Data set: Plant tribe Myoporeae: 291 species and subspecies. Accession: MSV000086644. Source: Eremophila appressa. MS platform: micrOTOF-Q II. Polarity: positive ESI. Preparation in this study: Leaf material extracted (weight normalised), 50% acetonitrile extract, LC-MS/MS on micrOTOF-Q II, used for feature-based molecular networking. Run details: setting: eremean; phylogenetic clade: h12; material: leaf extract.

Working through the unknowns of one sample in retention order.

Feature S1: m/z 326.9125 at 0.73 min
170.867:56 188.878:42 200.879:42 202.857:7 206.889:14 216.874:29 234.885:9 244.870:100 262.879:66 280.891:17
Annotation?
Reads as inorganic or metal-containing ion.

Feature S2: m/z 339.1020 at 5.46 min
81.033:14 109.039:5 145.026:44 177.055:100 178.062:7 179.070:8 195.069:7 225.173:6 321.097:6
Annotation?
[M+H-H2O]+ of C16H20O9; a weak lead is HY-N2723, COc1cc(C=CC(=O)OCC2OC(O)C(O)C(O)C2O)ccc1O or something close to it. Likely class: Cinnamic acids and derivatives.
Structure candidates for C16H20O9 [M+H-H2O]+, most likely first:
0.19 HY-N2723, COc1cc(C=CC(=O)OCC2OC(O)C(O)C(O)C2O)ccc1O
0.14 Feruloyl Hexoside, COc1cc(C=CC(=O)OC2OC(CO)C(O)C(O)C2O)ccc1O
0.67 other

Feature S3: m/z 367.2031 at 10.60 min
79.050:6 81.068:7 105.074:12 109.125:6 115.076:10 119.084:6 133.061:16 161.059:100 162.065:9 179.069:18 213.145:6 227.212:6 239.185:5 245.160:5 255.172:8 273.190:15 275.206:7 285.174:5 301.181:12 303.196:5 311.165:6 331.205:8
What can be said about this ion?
Ion formula probably C22H27N2O3+.

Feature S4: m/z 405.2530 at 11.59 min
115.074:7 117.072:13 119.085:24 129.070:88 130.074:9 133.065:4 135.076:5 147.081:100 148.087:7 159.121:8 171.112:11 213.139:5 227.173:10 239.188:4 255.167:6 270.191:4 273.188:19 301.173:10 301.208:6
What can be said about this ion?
Ion formula probably C26H33N2O2+.
